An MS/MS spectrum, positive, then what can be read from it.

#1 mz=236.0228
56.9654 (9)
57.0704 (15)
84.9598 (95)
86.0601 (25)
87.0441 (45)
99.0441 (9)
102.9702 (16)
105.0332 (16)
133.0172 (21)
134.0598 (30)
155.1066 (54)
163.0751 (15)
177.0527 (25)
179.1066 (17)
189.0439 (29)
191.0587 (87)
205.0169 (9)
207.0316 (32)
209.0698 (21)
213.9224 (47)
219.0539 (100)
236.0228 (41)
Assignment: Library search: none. No confident formula. Fragments with one fitting formula: 87.0441 C4H7O2+, 86.0601 C4H8NO+, 57.0704 C4H9+. RT = 46 s

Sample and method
Sample origin: Homo sapiens
Mass spectrometer: Q Exactive
Study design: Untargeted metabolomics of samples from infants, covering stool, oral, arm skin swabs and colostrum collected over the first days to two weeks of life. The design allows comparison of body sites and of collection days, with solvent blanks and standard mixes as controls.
Time: day 3
Method: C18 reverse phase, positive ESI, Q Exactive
Material: oral cavity swab
Extract: ethanol-water (9:1)
Tags: SEED, untargeted metabolomics, fecal
